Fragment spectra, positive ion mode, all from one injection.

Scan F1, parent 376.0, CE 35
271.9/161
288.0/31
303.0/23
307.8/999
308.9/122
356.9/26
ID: Tentative composition C15H17Cl3N3O2+. This scan alone may not settle the call. RT = 25.6 min

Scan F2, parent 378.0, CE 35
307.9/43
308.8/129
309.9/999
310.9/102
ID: Tentative composition C15H17Cl3N3O2+. The selected precursor is its M+2 isotope peak. RT = 25.6 min

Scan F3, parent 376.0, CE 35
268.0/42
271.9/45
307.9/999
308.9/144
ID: Tentative composition C15H17Cl3N3O2+. This scan alone may not settle the call. RT = 25.7 min

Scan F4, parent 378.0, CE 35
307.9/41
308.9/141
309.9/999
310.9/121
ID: Tentative composition C15H17Cl3N3O2+. The selected precursor is its M+2 isotope peak. RT = 25.7 min

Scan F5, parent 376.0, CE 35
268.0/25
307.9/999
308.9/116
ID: Tentative composition C15H17Cl3N3O2+. This scan alone may not settle the call. RT = 25.8 min

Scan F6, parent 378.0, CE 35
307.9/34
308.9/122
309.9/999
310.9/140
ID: Tentative composition C15H17Cl3N3O2+. The selected precursor is its M+2 isotope peak. RT = 25.8 min

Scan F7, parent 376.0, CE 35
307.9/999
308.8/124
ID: Tentative composition C15H17Cl3N3O2+. This scan alone may not settle the call. RT = 25.9 min

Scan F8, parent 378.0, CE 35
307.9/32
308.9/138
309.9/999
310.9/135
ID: Tentative composition C15H17Cl3N3O2+. The selected precursor is its M+2 isotope peak. RT = 25.9 min

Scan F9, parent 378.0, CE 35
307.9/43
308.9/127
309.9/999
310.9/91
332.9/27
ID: Tentative composition C15H17Cl3N3O2+. The selected precursor is its M+2 isotope peak. RT = 26.0 min

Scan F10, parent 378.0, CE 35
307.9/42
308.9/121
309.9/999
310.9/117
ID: Tentative composition C15H17Cl3N3O2+. The selected precursor is its M+2 isotope peak. RT = 26.1 min

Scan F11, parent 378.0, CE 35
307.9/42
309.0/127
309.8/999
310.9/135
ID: Tentative composition C15H17Cl3N3O2+. The selected precursor is its M+2 isotope peak. RT = 26.2 min

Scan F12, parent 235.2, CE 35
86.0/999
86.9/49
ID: Tentative composition C14H23N2O+. The call may need more than this one scan. RT = 26.2 min

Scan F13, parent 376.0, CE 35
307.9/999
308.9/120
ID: Tentative composition C15H17Cl3N3O2+. This scan alone may not settle the call. RT = 26.4 min

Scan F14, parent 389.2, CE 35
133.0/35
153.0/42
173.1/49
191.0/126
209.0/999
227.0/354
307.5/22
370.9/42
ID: Tentative composition C19H33O8+. The call may need more than this one scan. RT = 26.4 min

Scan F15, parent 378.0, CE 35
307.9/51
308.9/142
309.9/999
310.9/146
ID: Tentative composition C15H17Cl3N3O2+. The selected precursor is its M+2 isotope peak. RT = 26.4 min

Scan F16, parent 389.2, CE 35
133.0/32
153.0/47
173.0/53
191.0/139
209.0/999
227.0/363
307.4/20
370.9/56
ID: Tentative composition C19H33O8+. The call may need more than this one scan. RT = 26.5 min

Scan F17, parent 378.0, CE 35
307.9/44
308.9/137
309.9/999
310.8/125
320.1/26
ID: Tentative composition C15H17Cl3N3O2+. The selected precursor is its M+2 isotope peak. RT = 26.5 min

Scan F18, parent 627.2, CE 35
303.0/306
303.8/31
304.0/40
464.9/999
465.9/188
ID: Tentative composition C27H31O17+. The call may need more than this one scan. RT = 26.6 min

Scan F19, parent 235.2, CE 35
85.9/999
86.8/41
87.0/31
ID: Tentative composition C14H23N2O+. The call may need more than this one scan. RT = 26.8 min

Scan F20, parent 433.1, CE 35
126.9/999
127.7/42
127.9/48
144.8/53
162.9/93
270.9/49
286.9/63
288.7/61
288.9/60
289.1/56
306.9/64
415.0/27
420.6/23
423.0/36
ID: Tentative composition C18H25O12+. The call may need more than this one scan. RT = 27.3 min

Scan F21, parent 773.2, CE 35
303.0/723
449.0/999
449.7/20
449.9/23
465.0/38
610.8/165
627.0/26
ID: Ion formula C33H41O21+; adduct and structure open. This scan alone may not settle the call. RT = 27.6 min

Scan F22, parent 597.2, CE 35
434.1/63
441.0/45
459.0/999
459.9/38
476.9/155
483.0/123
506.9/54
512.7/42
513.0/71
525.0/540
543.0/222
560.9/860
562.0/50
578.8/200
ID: Tentative composition C27H33O15+. The call may need more than this one scan. RT = 27.6 min

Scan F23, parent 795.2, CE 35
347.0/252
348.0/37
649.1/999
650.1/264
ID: Ion formula C33H40NaO21+; adduct and structure open. This ion alone may not settle the call. RT = 27.6 min

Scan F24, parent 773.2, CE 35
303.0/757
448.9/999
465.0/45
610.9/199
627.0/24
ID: Ion formula C33H41O21+; adduct and structure open. This scan alone may not settle the call. RT = 27.7 min

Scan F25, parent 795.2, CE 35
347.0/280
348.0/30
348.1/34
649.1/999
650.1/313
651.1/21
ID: Ion formula C33H40NaO21+; adduct and structure open. This ion alone may not settle the call. RT = 27.7 min

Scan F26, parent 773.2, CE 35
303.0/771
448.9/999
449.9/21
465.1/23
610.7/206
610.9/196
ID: Ion formula C33H41O21+; adduct and structure open. This scan alone may not settle the call. RT = 27.9 min

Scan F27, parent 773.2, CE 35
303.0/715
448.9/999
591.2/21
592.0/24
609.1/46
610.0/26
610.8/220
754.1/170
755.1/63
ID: Ion formula C33H41O21+; adduct and structure open. This scan alone may not settle the call. RT = 28.0 min

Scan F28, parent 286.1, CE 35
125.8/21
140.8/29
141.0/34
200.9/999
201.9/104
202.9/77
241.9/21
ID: Tentative composition C17H20NOS+. The call may need more than this one scan. RT = 28.0 min

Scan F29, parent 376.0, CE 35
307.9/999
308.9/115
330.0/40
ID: Tentative composition C15H17Cl3N3O2+. This scan alone may not settle the call. RT = 28.2 min

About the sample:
Study organism: Lotus japonicus
Acquired on: LTQ-FT (Thermo Fisher Scientific)
Sample metadata: ecotype: B-129; organism: Lotus japonicus; tissue: stem
Study: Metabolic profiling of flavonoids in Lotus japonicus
